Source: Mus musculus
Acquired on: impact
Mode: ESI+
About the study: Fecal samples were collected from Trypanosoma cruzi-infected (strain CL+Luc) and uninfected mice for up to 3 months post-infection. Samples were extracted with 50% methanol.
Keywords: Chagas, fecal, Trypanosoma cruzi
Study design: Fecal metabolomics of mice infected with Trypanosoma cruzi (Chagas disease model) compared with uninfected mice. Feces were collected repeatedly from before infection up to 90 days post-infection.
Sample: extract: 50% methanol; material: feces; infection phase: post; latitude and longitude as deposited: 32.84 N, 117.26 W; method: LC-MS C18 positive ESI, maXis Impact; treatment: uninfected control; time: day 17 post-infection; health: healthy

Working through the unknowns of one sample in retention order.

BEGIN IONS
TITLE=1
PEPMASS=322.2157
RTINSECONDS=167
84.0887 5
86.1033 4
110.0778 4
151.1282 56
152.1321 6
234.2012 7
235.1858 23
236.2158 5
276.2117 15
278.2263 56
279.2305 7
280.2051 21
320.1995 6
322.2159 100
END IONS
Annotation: Mass differences fit C2H2O to 280.2051, CO2 to 278.2263, CH2O2 to 276.2117.

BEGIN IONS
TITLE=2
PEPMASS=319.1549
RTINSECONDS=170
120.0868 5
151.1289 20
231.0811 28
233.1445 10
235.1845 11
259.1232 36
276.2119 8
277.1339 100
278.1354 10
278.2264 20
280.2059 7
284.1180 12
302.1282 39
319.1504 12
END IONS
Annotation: Best ion formula, uncertain: C14H19N6O3+. A better scan would help confirm this. Some main peaks are unassigned, so the spectrum may be mixed.

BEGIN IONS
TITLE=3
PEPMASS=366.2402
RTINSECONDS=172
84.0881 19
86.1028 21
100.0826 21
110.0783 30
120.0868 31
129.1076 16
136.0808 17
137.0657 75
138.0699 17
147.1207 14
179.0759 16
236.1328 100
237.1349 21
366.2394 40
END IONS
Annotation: Ion C19H32N3O4+, likely [M+H]+ of C19H31N3O4; structure open. Some main peaks are unassigned, so the spectrum may be mixed.

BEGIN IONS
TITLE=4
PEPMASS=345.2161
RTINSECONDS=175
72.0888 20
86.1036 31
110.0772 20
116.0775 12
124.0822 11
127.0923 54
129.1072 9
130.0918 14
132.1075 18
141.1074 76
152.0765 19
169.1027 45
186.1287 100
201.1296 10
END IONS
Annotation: Best ion formula, uncertain: C15H29N4O5+. A better scan would help confirm this. Some main peaks are unassigned, so the spectrum may be mixed.

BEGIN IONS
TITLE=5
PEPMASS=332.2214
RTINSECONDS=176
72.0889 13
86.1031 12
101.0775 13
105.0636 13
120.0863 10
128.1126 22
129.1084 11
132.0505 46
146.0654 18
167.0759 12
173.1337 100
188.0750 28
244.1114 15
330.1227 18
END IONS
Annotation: Ion C15H30N3O5+, likely [M+H]+ of C15H29N3O5; structure open. Some main peaks are unassigned, so the spectrum may be mixed.

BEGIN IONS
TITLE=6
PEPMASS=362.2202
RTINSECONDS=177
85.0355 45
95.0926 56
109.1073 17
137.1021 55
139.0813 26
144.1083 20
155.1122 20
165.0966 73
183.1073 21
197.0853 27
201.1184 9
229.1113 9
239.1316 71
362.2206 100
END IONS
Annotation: Best ion formula, uncertain: C17H32NO7+. Some main peaks are unassigned, so the spectrum may be mixed.

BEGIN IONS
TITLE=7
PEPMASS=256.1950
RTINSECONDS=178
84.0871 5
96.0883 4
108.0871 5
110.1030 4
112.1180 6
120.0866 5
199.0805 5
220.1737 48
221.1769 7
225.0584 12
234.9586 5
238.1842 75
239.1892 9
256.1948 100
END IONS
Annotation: Mass differences fit H2O to 238.1842, 2 H2O to 220.1737.

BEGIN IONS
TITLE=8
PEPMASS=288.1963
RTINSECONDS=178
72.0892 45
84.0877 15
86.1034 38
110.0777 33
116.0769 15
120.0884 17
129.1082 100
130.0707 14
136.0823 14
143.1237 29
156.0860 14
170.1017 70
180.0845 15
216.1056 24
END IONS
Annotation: Ion C13H26N3O4+, likely [M+H]+ of C13H25N3O4; structure open. Some main peaks are unassigned, so the spectrum may be mixed.

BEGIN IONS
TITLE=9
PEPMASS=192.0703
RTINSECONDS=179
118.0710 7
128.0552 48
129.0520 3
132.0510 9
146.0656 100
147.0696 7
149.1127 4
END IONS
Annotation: Mass differences fit CH2O2 to 146.0656, CH2O2 + H2O to 128.0552.

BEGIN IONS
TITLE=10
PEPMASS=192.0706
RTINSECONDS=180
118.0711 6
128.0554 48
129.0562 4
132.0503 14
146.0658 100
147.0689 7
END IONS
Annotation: Mass differences fit CH2O2 to 146.0658, C2H4O2 to 132.0503, CH2O2 + H2O to 128.0554.

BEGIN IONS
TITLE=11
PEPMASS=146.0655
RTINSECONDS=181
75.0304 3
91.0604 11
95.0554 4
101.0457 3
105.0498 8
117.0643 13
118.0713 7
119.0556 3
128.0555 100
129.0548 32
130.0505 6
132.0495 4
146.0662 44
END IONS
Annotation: Best ion formula, uncertain: C6H12NOS+. A better scan would help confirm this.

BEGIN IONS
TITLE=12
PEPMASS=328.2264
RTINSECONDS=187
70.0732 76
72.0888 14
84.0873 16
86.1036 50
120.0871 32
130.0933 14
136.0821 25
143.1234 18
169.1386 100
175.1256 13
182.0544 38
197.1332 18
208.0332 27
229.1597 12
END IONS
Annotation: Best ion formula, uncertain: C16H30N3O4+. A better scan would help confirm this. Some main peaks are unassigned, so the spectrum may be mixed.

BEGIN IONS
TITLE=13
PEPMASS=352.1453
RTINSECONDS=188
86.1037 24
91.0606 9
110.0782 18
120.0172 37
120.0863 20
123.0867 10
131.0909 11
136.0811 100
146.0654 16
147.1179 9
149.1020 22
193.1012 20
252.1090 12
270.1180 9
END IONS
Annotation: By mass alone: 147.1179 C11H15+.

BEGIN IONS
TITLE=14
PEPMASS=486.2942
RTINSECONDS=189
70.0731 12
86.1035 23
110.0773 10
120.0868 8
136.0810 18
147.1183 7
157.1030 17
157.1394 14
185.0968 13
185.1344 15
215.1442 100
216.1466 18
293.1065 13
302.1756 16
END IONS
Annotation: Ion C22H40N5O7+, likely [M+H]+ of C22H39N5O7; structure open. Class: Polypeptides. A better scan would help confirm this. Estimated probability 0.93.
Peak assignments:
147.1183: C11H15+
157.1030: C12H13+
185.0968: C13H13O+
185.1344: C14H17+
215.1442: C15H19O+
302.1756: C13H24N3O5+ (C9H16N2O2 lost)
Chance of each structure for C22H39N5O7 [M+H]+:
0.08 CC(C)CC(N)C(=O)NC(C)C(=O)NC(CO)C(=O)N1CCCC1C(=O)NC(C(=O)O)C(C)C (in silico)
0.03 CC(C)CC(NC(=O)C(C)N)C(=O)NC(CO)C(=O)N1CCCC1C(=O)NC(C(=O)O)C(C)C (in silico)
0.89 other

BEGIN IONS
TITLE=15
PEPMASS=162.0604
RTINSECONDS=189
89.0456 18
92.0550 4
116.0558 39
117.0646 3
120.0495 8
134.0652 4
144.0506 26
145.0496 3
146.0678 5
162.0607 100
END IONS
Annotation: Best ion formula, uncertain: C6H12NO2S+. A better scan would help confirm this.
